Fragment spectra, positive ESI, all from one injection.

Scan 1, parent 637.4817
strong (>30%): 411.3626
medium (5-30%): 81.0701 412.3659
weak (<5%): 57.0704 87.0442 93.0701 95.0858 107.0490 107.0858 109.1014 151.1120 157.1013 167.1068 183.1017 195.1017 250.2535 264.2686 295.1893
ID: Fragments with one fitting formula: 81.0701 C6H9+. Formula candidates: C36H65N2O7+ (100% of fragment height). tR 411 s.

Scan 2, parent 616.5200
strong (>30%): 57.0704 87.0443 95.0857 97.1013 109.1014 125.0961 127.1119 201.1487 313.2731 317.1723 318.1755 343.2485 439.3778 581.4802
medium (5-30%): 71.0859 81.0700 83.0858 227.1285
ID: Fragments with one fitting formula: 127.1119 C8H15O+, 109.1014 C8H13+, 97.1013 C7H13+, 95.0857 C7H11+, 87.0443 C4H7O2+, 83.0858 C6H11+, 81.0700 C6H9+, 71.0859 C5H11+, 57.0704 C4H9+. tR 411 s.

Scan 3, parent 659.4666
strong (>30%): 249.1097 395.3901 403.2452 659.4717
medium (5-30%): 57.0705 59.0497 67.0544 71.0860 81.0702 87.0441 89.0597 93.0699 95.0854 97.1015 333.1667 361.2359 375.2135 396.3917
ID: Fragments with one fitting formula: 97.1015 C7H13+, 95.0854 C7H11+, 93.0699 C7H9+, 89.0597 C4H9O2+, 87.0441 C4H7O2+, 81.0702 C6H9+, 71.0860 C5H11+, 67.0544 C5H7+, 59.0497 C3H7O+, 57.0705 C4H9+. Possible markers: 89.0597 (polyethylene glycol unit). tR 411 s.

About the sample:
Species: Homo sapiens
Instrument: Q Exactive
Preparation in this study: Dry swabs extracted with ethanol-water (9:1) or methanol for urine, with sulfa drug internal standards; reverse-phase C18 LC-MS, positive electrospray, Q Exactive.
Extract: ethanol-water (9:1)
Material: nasal cavity
Method: C18 positive ESI, Q Exactive
Clinical group: healthy
Project: Amerindians UrbanizationGradient
MassIVE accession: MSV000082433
